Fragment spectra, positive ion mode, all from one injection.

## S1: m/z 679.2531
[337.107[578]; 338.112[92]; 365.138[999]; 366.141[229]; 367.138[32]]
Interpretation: Tentative formulas, best first: C40H39O10+, score 0.16. Retention time: 1.3 min.

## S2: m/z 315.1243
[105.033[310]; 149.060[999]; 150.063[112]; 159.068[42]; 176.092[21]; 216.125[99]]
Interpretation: Likely Diethylene glycol dibenzoate, O=C(OCCOCCOC(=O)c1ccccc1)c1ccccc1 or a close isomer (C18H18O5, [M+H]+). Retention time: 1.5 min.
Structure candidates for C18H18O5 [M+H]+, most likely first: Diethylene glycol dibenzoate, O=C(OCCOCCOC(=O)c1ccccc1)c1ccccc1 (0.48) | something else (0.52)
Assigned peaks: 105.033 C7H5O+ | 149.060 C9H9O2+

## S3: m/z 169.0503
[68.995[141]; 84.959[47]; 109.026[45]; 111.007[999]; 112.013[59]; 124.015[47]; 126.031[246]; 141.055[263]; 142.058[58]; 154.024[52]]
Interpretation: Tentatively 2,6-Dimethoxyquinone, COC1=CC(=O)C=C(OC)C1=O (C8H8O4, [M+H]+). Likely class: Organooxygen compounds. Retention time: 1.8 min.
Structure candidates for C8H8O4 [M+H]+, most likely first: 2,6-Dimethoxyquinone, COC1=CC(=O)C=C(OC)C1=O (0.60) | 2,5-Dimethoxy-1,4-benzoquinone, COC1=CC(=O)C(OC)=CC1=O (0.14) | 4,5-dimethoxycyclohexa-3,5-diene-1,2-dione, COC1=CC(=O)C(=O)C=C1OC (0.05) | 3,5-dimethoxycyclohexa-3,5-diene-1,2-dione, COC1=CC(=O)C(=O)C(OC)=C1 (0.04) | something else (0.17)
Assigned peaks: 68.995 C3HO2+ | 111.007 C5H3O3+ | 141.055 C7H9O3+

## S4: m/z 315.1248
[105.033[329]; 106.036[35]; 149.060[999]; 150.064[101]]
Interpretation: Tentatively Diethylene glycol dibenzoate, O=C(OCCOCCOC(=O)c1ccccc1)c1ccccc1 (C18H18O5, [M+H]+). Retention time: 2.0 min.
Structure candidates for C18H18O5 [M+H]+, most likely first: Diethylene glycol dibenzoate, O=C(OCCOCCOC(=O)c1ccccc1)c1ccccc1 (0.56) | something else (0.44)
Assigned peaks: 105.033 C7H5O+ | 149.060 C9H9O2+

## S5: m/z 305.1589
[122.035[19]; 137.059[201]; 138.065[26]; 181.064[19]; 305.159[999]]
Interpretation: Likely Hexaethylene glycol, OCCOCCOCCOCCOCCOCCO (C12H26O7, [M+Na]+). Another ion of the same compound would help confirm this. Retention time: 2.1 min.

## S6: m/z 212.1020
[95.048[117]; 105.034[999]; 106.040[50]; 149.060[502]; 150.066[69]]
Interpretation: Tentatively 2-(2-Hydroxyethoxy)ethyl benzoate, O=C(OCCOCCO)c1ccccc1 (C11H14O4, [M+H]+). What was isolated is the M+1 isotope of that ion. Retention time: 2.1 min.

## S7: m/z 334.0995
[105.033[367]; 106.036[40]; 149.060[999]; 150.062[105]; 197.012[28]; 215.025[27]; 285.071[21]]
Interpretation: No annotation. Retention time: 2.1 min.

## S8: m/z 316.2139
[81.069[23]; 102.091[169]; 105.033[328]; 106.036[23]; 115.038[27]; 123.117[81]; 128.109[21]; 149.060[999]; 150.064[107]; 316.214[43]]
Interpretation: Ion C16H30NO5+, likely [M+H]+ of C16H29NO5; structure open. This scan alone may not settle the call. Retention time: 2.4 min.
Structure candidates for C16H29NO5 [M+H]+, most likely first: COC(=O)CCC(=O)OCCN1C(C)(C)CC(O)CC1(C)C (0.09) | CC1(C)CC(OC(=O)CCCC(=O)O)CC(C)(C)N1CCO (in silico) (0.03) | something else (0.88)
Assigned peaks: 102.091 C5H12NO+ | 105.033 C7H5O+ | 123.117 C9H15+ | 149.060 C9H9O2+ | 316.214 precursor

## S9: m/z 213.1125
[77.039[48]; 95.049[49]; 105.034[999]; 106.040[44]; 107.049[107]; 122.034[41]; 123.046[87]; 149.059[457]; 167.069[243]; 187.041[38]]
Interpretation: Ion C11H17O4+, likely [M+H]+ of C11H16O4; structure open. This scan alone may not settle the call. Retention time: 2.5 min.
Structure candidates for C11H16O4 [M+H]+, most likely first: 4-(3-hydroxypropyl)-2,6-dimethoxyphenol, COc1cc(CCCO)cc(OC)c1O (0.10) | 2-[2-hydroxyethoxy(phenyl)methoxy]ethanol, OCCOC(OCCO)c1ccccc1 (0.03) | something else (0.87)
Assigned peaks: 77.039 C6H5+ | 95.049 C6H7O+ | 105.034 C7H5O+ | 107.049 C7H7O+ | 123.046 C7H7O2+ | 149.059 C9H9O2+ | 167.069 C9H11O3+

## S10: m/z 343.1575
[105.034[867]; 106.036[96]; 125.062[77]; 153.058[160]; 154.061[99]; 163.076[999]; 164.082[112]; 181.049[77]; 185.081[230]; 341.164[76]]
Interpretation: Likely Di(propylene glycol) dibenzoate, CC(COCC(C)OC(=O)c1ccccc1)OC(=O)c1ccccc1 or a close isomer (C20H22O5, [M+H]+). Retention time: 2.5 min.
Structure candidates for C20H22O5 [M+H]+, most likely first: Di(propylene glycol) dibenzoate, CC(COCC(C)OC(=O)c1ccccc1)OC(=O)c1ccccc1 (0.41) | 2-(2-benzoyloxypropoxy)propyl benzoate, CC(COC(=O)c1ccccc1)OCC(C)OC(=O)c1ccccc1 (0.19) | 3-(3-benzoyloxypropoxy)propyl benzoate, O=C(OCCCOCCCOC(=O)c1ccccc1)c1ccccc1 (0.09) | 2-(1-benzoyloxypropan-2-yloxy)propyl benzoate, CC(COC(=O)c1ccccc1)OC(C)COC(=O)c1ccccc1 (0.07) | something else (0.24)
Assigned peaks: 105.034 C7H5O+ | 163.076 C10H11O2+ | 181.049 C9H9O4+ | 185.081 C9H13O4+

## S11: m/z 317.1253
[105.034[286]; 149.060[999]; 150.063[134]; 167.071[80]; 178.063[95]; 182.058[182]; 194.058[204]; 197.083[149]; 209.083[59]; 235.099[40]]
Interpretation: Ion C14H21O8+, likely [M+H]+ of C14H20O8; structure open. This scan alone may not settle the call. Retention time: 2.5 min.
Assigned peaks: 105.034 C7H5O+ | 149.060 C9H9O2+ | 167.071 C9H11O3+ | 197.083 C10H13O4+ | 209.083 C11H13O4+ | 235.099 C13H15O4+

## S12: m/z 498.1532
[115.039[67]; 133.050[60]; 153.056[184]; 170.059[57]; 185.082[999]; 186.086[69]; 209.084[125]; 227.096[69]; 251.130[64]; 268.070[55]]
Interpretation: Best ion formula, uncertain: C19H29N3NaO9S+. Another ion of the same compound would help confirm this. Retention time: 2.5 min.
Assigned peaks: 115.039 C5H7O3+ | 133.050 C5H9O4+ | 153.056 C8H9O3+ | 185.082 C9H13O4+ | 209.084 C8H17O4S+ | 227.096 C8H19O5S+

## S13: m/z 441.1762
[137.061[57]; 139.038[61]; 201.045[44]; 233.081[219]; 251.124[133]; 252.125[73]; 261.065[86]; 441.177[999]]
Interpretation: Tentative formulas, best first: C22H25N4O6+, score 0.14. Retention time: 2.6 min.

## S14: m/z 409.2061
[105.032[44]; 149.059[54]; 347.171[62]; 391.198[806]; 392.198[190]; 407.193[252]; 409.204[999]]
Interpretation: Tentative formulas, best first: C23H26FN4O2+, score 0.54; C22H33O5S+, score 0.12. Top candidate: [M+H]+ of C23H25FN4O2. Assuming C23H26FN4O2+: main product ions: 391.198 C23H24FN4O+, 149.059 C9H9O2+. Losses from the precursor: H2O to 391.198. Retention time: 2.7 min.

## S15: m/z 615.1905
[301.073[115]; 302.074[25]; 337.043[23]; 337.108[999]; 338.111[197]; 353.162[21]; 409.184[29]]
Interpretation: Tentative formulas, best first: C27H35O16+, score 0.42; C25H36NaO16+, score 0.17. Retention time: 2.7 min.

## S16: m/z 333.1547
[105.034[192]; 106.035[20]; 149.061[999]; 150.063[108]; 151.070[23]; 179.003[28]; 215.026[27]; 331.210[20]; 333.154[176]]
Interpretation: Tentatively Diethylene glycol dibenzoate, O=C(OCCOCCOC(=O)c1ccccc1)c1ccccc1 (C18H18O5, [M+NH4]+). What was isolated is the M+1 isotope of that ion. Retention time: 2.8 min.

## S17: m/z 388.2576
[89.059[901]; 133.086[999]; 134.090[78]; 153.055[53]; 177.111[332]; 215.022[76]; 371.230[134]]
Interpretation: Likely Octaethylene glycol, OCCOCCOCCOCCOCCOCCOCCOCCO (C16H34O9, [M+NH4]+). Likely class: Organooxygen compounds. Retention time: 2.8 min.
Structure candidates for C16H34O9 [M+NH4]+, most likely first: Octaethylene glycol, OCCOCCOCCOCCOCCOCCOCCOCCO (0.90) | something else (0.10)
Assigned peaks: 89.059 C4H9O2+ | 133.086 C6H13O3+ | 153.055 C8H9O3+ | 177.111 C8H17O4+ | 371.230 C16H35O9+

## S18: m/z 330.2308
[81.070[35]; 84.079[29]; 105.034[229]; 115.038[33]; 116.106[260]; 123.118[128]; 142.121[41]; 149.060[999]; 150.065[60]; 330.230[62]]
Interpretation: Tentative formulas, best first: C16H33N3O2P+, score 0.13. Low-mass fragments fit 123.118 C9H15+. Retention time: 2.9 min.

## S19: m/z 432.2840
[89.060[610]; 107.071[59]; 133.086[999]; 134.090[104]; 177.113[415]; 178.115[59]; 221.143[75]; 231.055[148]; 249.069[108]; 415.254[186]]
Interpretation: Likely Nonaethylene glycol, OCCOCCOCCOCCOCCOCCOCCOCCOCCO (C18H38O10, [M+NH4]+). Likely class: Organooxygen compounds. Retention time: 3.0 min.
Structure candidates for C18H38O10 [M+NH4]+, most likely first: Nonaethylene glycol, OCCOCCOCCOCCOCCOCCOCCOCCOCCO (0.85) | something else (0.15)
Assigned peaks: 89.060 C4H9O2+ | 107.071 C4H11O3+ | 133.086 C6H13O3+ | 177.113 C8H17O4+ | 415.254 C18H39O10+

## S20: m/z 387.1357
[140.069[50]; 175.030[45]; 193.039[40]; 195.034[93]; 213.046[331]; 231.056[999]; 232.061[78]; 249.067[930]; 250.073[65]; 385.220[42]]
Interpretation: Likely metal adduct ion. Retention time: 3.0 min.

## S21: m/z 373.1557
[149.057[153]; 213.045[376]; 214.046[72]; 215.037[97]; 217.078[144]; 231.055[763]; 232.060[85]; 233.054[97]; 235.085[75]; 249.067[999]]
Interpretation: Likely metal adduct ion. Retention time: 3.1 min.

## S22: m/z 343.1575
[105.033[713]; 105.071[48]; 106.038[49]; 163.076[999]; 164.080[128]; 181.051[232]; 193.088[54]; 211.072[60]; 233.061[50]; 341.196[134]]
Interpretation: Tentatively Di(propylene glycol) dibenzoate, CC(COCC(C)OC(=O)c1ccccc1)OC(=O)c1ccccc1 (C20H22O5, [M+H]+). Likely class: Benzene and substituted derivatives. Retention time: 3.1 min.
Structure candidates for C20H22O5 [M+H]+, most likely first: Di(propylene glycol) dibenzoate, CC(COCC(C)OC(=O)c1ccccc1)OC(=O)c1ccccc1 (0.59) | 2-(2-benzoyloxypropoxy)propyl benzoate, CC(COC(=O)c1ccccc1)OCC(C)OC(=O)c1ccccc1 (0.11) | 3-(3-benzoyloxypropoxy)propyl benzoate, O=C(OCCCOCCCOC(=O)c1ccccc1)c1ccccc1 (0.10) | 2-(1-benzoyloxypropan-2-yloxy)propyl benzoate, CC(COC(=O)c1ccccc1)OC(C)COC(=O)c1ccccc1 (0.09) | something else (0.11)
Assigned peaks: 105.033 C7H5O+ | 105.071 C8H9+ | 163.076 C10H11O2+ | 181.051 C9H9O4+ | 193.088 C11H13O3+

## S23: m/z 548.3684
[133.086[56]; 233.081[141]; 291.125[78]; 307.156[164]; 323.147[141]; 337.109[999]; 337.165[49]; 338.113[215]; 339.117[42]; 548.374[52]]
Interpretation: Composition C24H54NO12+; not identified further. This scan alone may not settle the call. Some main peaks are unassigned, so the spectrum may be mixed. Retention time: 3.2 min.

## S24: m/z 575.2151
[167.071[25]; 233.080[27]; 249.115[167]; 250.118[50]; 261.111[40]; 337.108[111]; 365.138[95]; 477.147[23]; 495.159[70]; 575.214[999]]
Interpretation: Likely Lyoniside, COc1cc(C2c3c(cc(OC)c(O)c3OC)CC(CO)C2COC2OCC(O)C(O)C2O)cc(OC)c1O or a close isomer (C27H36O12, [M+Na]+). Retention time: 3.3 min.
Structure candidates for C27H36O12 [M+Na]+, most likely first: Lyoniside, COc1cc(C2c3c(cc(OC)c(O)c3OC)CC(CO)C2COC2OCC(O)C(O)C2O)cc(OC)c1O (0.42) | something else (0.58)
Assigned peaks: 167.071 C9H11O3+ | 249.115 C14H17O4+ | 575.214 precursor

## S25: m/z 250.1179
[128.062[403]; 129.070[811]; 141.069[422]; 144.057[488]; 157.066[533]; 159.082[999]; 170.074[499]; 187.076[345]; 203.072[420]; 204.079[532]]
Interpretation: Best ion formula, uncertain: C14H17O4+. What was isolated is the M+1 isotope of that ion. Retention time: 3.3 min.

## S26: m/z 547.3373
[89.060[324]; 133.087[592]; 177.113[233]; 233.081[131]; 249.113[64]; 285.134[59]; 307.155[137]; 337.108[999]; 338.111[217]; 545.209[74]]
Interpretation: Composition C24H51O13+; not identified further. This scan alone may not settle the call. Some main peaks are unassigned, so the spectrum may be mixed. Retention time: 3.3 min.

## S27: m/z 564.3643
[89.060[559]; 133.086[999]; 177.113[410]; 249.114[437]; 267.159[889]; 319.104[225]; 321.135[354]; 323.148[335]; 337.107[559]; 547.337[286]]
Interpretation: Likely dodecaethylene glycol, OCCOCCOCCOCCOCCOCCOCCOCCOCCOCCOCCOCCO (C24H50O13, [M+NH4]+). Likely class: Organooxygen compounds. Retention time: 3.3 min.
Structure candidates for C24H50O13 [M+NH4]+, most likely first: dodecaethylene glycol, OCCOCCOCCOCCOCCOCCOCCOCCOCCOCCOCCOCCO (0.73) | something else (0.27)
Assigned peaks: 89.060 C4H9O2+ | 133.086 C6H13O3+ | 177.113 C8H17O4+ | 249.114 C14H17O4+ | 267.159 C15H23O4+ | 547.337 C24H51O13+

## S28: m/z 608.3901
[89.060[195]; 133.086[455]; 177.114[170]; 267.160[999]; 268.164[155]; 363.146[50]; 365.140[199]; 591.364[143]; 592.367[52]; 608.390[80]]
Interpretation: Tentatively HO-PEG13-OH, OCCOCCOCCOCCOCCOCCOCCOCCOCCOCCOCCOCCOCCO (C26H54O14, [M+NH4]+). Retention time: 3.4 min.
Structure candidates for C26H54O14 [M+NH4]+, most likely first: HO-PEG13-OH, OCCOCCOCCOCCOCCOCCOCCOCCOCCOCCOCCOCCOCCO (0.68) | something else (0.32)
Assigned peaks: 89.060 C4H9O2+ | 133.086 C6H13O3+ | 177.114 C8H17O4+ | 267.160 C15H23O4+ | 591.364 C26H55O14+ | 608.390 precursor

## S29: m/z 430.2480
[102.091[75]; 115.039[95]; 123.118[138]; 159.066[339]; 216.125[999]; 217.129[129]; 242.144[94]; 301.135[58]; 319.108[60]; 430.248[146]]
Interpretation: Likely COC(=O)CCC(=O)OCCN1C(C)(C)CC(OC(=O)CCC(=O)OC)CC1(C)C (C21H35NO8, [M+H]+). Likely class: Carboxylic acids and derivatives. Retention time: 3.4 min.
Structure candidates for C21H35NO8 [M+H]+, most likely first: COC(=O)CCC(=O)OCCN1C(C)(C)CC(OC(=O)CCC(=O)OC)CC1(C)C (0.77) | something else (0.23)
Assigned peaks: 102.091 C5H12NO+ | 115.039 C5H7O3+ | 123.118 C9H15+ | 159.066 C7H11O4+ | 216.125 C10H18NO4+ | 430.248 precursor

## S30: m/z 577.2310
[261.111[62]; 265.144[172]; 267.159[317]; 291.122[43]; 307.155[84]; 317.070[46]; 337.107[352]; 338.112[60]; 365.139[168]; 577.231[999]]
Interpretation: Ion C27H38NaO12+, likely [M+Na]+ of C27H38O12; structure open. Another ion of the same compound would help confirm this. Retention time: 3.5 min.

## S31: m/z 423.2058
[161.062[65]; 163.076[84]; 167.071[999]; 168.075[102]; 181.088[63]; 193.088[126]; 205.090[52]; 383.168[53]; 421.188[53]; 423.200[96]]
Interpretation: Tentatively 5,5'-Dimethoxysecoisolariciresinol, COc1cc(CC(CO)C(CO)Cc2cc(OC)c(O)c(OC)c2)cc(OC)c1O (C22H30O8, [M+H]+). This scan alone may not settle the call. Retention time: 3.5 min.
Structure candidates for C22H30O8 [M+H]+, most likely first: 5,5'-Dimethoxysecoisolariciresinol, COc1cc(CC(CO)C(CO)Cc2cc(OC)c(O)c(OC)c2)cc(OC)c1O (0.53) | COc1cc(CC(O)C(O)CC(O)CCc2cc(OC)c(O)c(OC)c2)ccc1O (0.03) | something else (0.44)
Assigned peaks: 161.062 C10H9O2+ | 163.076 C10H11O2+ | 167.071 C9H11O3+ | 181.088 C10H13O3+ | 193.088 C11H13O3+ | 383.168 C19H27O8+ | 423.200 precursor

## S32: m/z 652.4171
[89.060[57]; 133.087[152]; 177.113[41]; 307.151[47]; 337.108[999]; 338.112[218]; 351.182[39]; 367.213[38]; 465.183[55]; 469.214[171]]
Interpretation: Best ion formula, uncertain: C28H62NO15+. This scan alone may not settle the call. Retention time: 3.5 min.

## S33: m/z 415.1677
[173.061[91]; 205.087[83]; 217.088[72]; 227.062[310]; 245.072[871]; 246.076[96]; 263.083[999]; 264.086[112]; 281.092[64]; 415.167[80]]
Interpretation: Tentative formulas, best first: C22H27N2O4S+, score 0.27. Retention time: 3.5 min.

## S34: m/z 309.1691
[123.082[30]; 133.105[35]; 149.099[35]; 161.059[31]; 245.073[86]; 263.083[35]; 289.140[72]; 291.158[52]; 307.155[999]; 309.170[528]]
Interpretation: Ion C15H26NaO5+, likely [M+Na]+ of C15H26O5; structure open. Some main peaks are unassigned, so the spectrum may be mixed. Retention time: 3.6 min.

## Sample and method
Sample origin: Homo sapiens
Acquired on: maXis
Study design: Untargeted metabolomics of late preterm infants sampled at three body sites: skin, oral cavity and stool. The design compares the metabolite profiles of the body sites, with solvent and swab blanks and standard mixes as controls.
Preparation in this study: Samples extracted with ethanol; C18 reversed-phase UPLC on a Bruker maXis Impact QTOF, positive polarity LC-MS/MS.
Material: skin swab
Clinical group: healthy late preterm infant
Method: C18 RP-UPLC maXis Impact positive mode
Keywords: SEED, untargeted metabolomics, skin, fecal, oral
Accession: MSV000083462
